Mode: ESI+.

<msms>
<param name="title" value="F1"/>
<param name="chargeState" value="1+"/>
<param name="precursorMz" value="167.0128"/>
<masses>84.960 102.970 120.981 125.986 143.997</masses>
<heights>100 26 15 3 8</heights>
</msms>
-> Likely inorganic or metal-containing ion. Retention 33 s.

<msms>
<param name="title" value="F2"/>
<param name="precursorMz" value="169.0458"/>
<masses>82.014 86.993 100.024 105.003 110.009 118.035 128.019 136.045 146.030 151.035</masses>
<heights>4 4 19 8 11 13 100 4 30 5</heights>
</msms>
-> Likely magnesium adduct ion: MgC5H9N2O3+. Retention 35 s.

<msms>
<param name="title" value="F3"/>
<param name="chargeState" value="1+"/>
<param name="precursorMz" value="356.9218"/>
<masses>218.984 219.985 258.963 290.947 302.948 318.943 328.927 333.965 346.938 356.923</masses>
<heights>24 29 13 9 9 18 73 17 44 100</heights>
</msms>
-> Likely inorganic or metal-containing ion. Retention 35 s.

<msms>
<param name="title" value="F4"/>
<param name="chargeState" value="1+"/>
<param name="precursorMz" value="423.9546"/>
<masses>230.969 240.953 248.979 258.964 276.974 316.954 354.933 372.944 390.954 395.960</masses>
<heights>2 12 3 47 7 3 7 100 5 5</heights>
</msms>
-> Likely inorganic or metal-containing ion. Retention 36 s.

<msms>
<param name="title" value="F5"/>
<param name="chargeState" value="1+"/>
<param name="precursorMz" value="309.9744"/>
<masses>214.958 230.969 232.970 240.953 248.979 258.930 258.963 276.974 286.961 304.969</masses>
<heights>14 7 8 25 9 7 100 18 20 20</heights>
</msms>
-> Likely inorganic or metal-containing ion. Retention 36 s.

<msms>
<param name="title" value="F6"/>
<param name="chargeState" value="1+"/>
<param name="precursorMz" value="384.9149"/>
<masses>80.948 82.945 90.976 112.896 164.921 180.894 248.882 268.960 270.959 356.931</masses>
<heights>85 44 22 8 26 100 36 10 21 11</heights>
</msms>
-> Likely inorganic or metal-containing ion. Retention 36 s.

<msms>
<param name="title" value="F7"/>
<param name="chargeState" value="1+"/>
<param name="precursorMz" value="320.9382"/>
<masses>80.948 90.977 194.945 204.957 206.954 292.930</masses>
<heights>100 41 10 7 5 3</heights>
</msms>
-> Likely inorganic or metal-containing ion. Retention 36 s.

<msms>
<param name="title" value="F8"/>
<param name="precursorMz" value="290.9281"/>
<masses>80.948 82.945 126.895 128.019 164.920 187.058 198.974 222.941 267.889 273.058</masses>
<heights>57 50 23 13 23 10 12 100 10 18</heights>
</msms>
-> Likely inorganic or metal-containing ion. Retention 38 s.

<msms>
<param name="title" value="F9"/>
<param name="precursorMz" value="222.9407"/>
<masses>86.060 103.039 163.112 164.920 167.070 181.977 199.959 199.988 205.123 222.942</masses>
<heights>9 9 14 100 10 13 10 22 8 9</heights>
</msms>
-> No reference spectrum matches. Formula: undetermined. Retention 39 s.

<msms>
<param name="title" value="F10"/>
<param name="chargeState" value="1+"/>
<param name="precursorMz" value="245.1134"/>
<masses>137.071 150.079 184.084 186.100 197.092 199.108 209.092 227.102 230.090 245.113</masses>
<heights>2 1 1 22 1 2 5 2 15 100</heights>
<ion>"C7H9N2O+" "" "" "" "C9H13N2O3+ loss of CH4O2" "C9H15N2O3+ loss of CH2O2" "C10H13N2O3+ loss of 2 H2O" "C10H15N2O4+ loss of H2O" "C9H14N2O5+•" "C10H17N2O5+ (precursor)"</ion>
</msms>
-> [M+H]+ of C10H16N2O5, probably Palythine, COC1=C(NCC(=O)O)CC(O)(CO)CC1=N. Likely class: Carboxylic acids and derivatives. Retention 41 s.
Possible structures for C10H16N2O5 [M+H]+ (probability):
  Palythine, COC1=C(NCC(=O)O)CC(O)(CO)CC1=N 79%
  not listed 21%

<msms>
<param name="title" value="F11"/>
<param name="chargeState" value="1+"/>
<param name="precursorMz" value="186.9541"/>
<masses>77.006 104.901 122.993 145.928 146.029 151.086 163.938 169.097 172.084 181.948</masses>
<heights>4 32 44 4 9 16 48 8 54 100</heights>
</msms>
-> Likely inorganic or metal-containing ion. A better scan would help confirm this. Retention 46 s.

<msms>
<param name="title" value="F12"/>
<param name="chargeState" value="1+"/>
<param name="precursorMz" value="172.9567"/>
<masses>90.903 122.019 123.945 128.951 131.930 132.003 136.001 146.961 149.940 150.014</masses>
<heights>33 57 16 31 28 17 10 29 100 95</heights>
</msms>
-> Likely inorganic or metal-containing ion. Retention 46 s.

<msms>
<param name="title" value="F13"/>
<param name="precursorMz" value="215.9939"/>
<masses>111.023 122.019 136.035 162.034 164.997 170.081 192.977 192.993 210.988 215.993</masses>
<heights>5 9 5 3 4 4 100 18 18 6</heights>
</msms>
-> Likely inorganic or metal-containing ion. A better scan would help confirm this. Retention 49 s.

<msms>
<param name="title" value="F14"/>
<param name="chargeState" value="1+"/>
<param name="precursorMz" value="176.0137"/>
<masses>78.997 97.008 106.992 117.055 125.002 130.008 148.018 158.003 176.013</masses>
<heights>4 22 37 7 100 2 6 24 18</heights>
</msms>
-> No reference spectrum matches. Formula: undetermined. Mass differences fit H2O to 158.003. Retention 50 s.

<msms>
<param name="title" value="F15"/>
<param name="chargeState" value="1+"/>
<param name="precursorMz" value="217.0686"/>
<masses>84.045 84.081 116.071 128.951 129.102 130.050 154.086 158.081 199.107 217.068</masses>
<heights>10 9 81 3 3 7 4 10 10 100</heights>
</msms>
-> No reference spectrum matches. Formula: undetermined. Fragments with one fitting formula: 84.045 C4H6NO+. Retention 53 s.

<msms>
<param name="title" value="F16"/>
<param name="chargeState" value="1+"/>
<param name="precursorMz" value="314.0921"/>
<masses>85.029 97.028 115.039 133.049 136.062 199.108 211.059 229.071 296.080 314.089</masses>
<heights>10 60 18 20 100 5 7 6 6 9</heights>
<ion>"C4H5O2+" "C5H5O2+" "C5H7O3+" "C5H9O4+" "C5H6N5+" "C9H15N2O3+" "" "" "" "C11H16N5O4S+ (precursor)"</ion>
</msms>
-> [M+H]+ of C11H15N5O4S; a weak lead is 5'-Deoxy-5'-(methylsulfinyl)adenosine, C[S+]([O-])CC1OC(n2cnc3c(N)ncnc32)C(O)C1O or something close to it. Retention 56 s.
Possible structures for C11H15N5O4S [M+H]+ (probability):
  5'-Deoxy-5'-(methylsulfinyl)adenosine, C[S+]([O-])CC1OC(n2cnc3c(N)ncnc32)C(O)C1O 10%
  not listed 90%

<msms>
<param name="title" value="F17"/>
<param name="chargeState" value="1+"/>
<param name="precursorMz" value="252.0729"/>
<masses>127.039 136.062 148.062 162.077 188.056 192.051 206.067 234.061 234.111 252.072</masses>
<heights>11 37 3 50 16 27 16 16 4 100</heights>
<ion>"C6H7O3+" "C5H6N5+ protonated adenine" "C6H6N5+" "C7H8N5+ loss of C2H2O4" "C8H6N5O+ loss of CH2O2 + H2O" "C7H6N5O2+ (*C(Nc1ncnc2[nH]cnc12)C(=O)O)" "C8H8N5O2+ loss of CH2O2" "" "" "C9H10N5O4+ (precursor)"</ion>
</msms>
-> [M+H]+ of C9H9N5O4, probably 2-(9H-purin-6-ylamino)butanedioic acid, O=C(O)CC(Nc1ncnc2[nH]cnc12)C(=O)O. Likely class: Carboxylic acids and derivatives. Retention 58 s.
Possible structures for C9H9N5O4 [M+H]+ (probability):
  2-(9H-purin-6-ylamino)butanedioic acid, O=C(O)CC(Nc1ncnc2[nH]cnc12)C(=O)O 72%
  not listed 28%

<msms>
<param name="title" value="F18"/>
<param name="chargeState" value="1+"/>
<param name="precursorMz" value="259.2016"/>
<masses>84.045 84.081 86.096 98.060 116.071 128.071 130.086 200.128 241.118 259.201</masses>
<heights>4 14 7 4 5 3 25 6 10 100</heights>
<ion>"C4H6NO+" "C5H10N+" "C5H12N+" "C5H8NO+" "C5H10NO2+" "C6H10NO2+" "C6H12NO2+" "C10H18NO3+ loss of C3H9N" "" "C13H27N2O3+ (precursor)"</ion>
</msms>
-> Ion formula probably C13H27N2O3+. Likely class: Carboxylic acids and derivatives. Retention 71 s.

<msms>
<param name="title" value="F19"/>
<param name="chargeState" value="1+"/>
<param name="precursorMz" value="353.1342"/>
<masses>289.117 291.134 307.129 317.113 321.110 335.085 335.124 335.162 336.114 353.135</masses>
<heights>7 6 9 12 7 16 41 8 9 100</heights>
<ion>"C15H17N2O4+ loss of CH2O2 + H2O" "C15H19N2O4+ loss of CH2O3" "C15H19N2O5+ loss of CH2O2" "C16H17N2O5+ loss of 2 H2O" "" "" "C16H19N2O6+ loss of H2O" "" "" "C16H21N2O7+ (precursor)"</ion>
</msms>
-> Ion formula probably C16H21N2O7+. Retention 75 s.

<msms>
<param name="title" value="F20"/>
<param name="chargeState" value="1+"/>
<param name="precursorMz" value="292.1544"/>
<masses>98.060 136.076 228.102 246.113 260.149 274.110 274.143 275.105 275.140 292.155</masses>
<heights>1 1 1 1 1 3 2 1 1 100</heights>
<ion>"C5H8NO+" "C8H10NO+" "C14H14NO2+ loss of C2H8O2" "C14H16NO3+ loss of C2H6O" "" "" "C16H20NO3+ loss of H2O" "" "" "C16H22NO4+ (precursor)"</ion>
</msms>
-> Ion formula probably C16H22NO4+. Retention 75 s.

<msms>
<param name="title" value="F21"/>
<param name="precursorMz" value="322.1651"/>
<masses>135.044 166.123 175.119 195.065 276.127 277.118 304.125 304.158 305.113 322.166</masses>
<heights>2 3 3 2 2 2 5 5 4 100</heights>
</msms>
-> Ion formula probably C17H24NO5+. Retention 76 s.

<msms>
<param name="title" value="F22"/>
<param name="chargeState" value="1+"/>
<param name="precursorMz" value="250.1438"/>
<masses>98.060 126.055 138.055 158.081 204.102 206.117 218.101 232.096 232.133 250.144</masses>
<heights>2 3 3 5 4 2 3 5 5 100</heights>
<ion>"C5H8NO+" "C6H8NO2+" "C7H8NO2+" "C7H12NO3+ loss of C7H8" "C12H14NO2+ loss of C2H6O" "C12H16NO2+ loss of C2H4O" "" "" "C14H18NO2+ loss of H2O" "C14H20NO3+ (precursor)"</ion>
</msms>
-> Composition C14H20NO3+; not identified further. Retention 81 s.

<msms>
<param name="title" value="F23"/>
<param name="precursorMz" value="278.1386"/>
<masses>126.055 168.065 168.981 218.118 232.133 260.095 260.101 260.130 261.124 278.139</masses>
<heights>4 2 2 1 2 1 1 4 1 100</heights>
<ion>"C6H8NO2+" "C8H10NO3+" "" "C13H16NO2+ loss of C2H4O2" "C14H18NO2+ loss of CH2O2" "" "" "" "" "C15H20NO4+ (precursor)"</ion>
</msms>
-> Ion formula probably C15H20NO4+. Retention 93 s.

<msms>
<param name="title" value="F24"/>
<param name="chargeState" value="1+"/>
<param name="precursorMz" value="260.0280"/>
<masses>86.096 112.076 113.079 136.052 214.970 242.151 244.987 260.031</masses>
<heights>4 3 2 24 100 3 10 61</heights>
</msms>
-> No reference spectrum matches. Tentative formulas, best first: C10H15BrNO2+ (67% of fragment height). Mass differences fit C2H7N to 214.970. Retention 97 s.

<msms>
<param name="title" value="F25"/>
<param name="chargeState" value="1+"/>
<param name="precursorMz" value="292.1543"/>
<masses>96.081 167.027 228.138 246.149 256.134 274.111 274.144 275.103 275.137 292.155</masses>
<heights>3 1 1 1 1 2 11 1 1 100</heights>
<ion>"C6H10N+" "" "C15H18NO+ loss of CH2O2 + H2O" "C15H20NO2+ loss of CH2O2" "" "" "C16H20NO3+ loss of H2O" "" "" "C16H22NO4+ (precursor)"</ion>
</msms>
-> Likely formula C16H21NO4 ([M+H]+, ion C16H22NO4+). Retention 116 s.
Possible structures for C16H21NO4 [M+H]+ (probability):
  O=C1CC2CC3C(=O)C4(O)N5CCCC13C4(C2)C(O)CC5 9%
  O=C1C=C2C(O)(CCCN3CCC4=CCC(O)CC423)CO1 9%
  not listed 82%

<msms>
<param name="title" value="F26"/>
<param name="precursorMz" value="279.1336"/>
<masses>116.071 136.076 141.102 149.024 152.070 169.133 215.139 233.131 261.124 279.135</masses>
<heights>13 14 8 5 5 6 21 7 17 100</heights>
<ion>"C5H10NO2+" "C8H10NO+" "C7H13N2O+" "C8H5O3+" "C8H10NO2+" "" "" "" "C14H17N2O3+ loss of H2O" "C14H19N2O4+ (precursor)"</ion>
</msms>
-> Ion formula probably C14H19N2O4+. Retention 122 s.

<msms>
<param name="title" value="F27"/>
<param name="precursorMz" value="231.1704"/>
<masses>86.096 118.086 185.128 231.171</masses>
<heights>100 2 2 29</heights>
<ion>"C5H12N+" "" "" "C11H23N2O3+ (precursor)"</ion>
</msms>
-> [M+H]+ of C11H22N2O3; a weak lead is H-Ile-Val-OH, CCC(C)C(N)C(=O)NC(C(=O)O)C(C)C or something close to it. Likely class: Carboxylic acids and derivatives. Retention 127 s.
Possible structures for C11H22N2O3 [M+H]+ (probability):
  H-Ile-Val-OH, CCC(C)C(N)C(=O)NC(C(=O)O)C(C)C 51%
  Leucylvaline, CC(C)CC(N)C(=O)NC(C(=O)O)C(C)C 6%
  not listed 43%

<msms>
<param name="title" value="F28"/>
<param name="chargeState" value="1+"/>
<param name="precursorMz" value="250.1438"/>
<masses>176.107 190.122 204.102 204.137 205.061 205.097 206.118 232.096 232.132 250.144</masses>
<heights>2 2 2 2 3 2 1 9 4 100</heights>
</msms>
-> Composition C14H20NO3+; not identified further. Retention 132 s.

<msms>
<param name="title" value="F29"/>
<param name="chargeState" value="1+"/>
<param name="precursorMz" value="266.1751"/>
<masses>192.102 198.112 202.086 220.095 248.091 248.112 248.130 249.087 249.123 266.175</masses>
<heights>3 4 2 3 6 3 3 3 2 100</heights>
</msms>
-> Composition C15H24NO3+; not identified further. Retention 152 s.

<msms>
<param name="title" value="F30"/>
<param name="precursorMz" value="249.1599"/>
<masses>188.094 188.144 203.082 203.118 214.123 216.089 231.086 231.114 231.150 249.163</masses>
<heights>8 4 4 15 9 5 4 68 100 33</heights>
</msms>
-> Composition C14H21N2O2+; not identified further. Another ion of the same compound would help confirm this. Retention 154 s.

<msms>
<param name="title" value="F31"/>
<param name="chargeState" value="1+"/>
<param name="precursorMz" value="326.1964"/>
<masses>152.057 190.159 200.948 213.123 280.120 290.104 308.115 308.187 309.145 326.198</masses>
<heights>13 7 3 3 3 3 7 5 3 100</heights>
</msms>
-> Ion formula probably C17H28NO5+. Another ion of the same compound would help confirm this. Retention 162 s.

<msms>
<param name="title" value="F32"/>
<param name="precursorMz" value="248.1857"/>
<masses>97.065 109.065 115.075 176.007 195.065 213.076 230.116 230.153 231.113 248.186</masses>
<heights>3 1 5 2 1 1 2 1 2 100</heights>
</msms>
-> Ion formula probably C12H26NO4+. The call may need more than this one scan. Retention 162 s.

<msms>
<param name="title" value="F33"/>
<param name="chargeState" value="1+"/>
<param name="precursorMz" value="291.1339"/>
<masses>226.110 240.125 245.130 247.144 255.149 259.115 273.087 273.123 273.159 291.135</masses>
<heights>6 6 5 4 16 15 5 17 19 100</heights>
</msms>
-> Ion formula probably C15H19N2O4+. Retention 164 s.

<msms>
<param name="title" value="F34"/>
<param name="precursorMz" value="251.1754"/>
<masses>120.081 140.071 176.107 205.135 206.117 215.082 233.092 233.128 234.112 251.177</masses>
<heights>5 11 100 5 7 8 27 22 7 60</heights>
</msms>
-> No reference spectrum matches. Tentative formulas, best first: C14H23N2O2+ (52% of fragment height). Fragments with one fitting formula: 140.071 C7H10NO2+, 120.081 C8H10N+. Retention 172 s.

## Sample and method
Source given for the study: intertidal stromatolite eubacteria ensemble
Instrument: Q Exactive
Preparation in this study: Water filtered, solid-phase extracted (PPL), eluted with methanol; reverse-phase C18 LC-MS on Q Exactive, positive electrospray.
Sample metadata: material: pool water (dissolved organic matter); method: C18 reverse phase, positive ESI, Q Exactive; site: S9; setting: marine water
Study: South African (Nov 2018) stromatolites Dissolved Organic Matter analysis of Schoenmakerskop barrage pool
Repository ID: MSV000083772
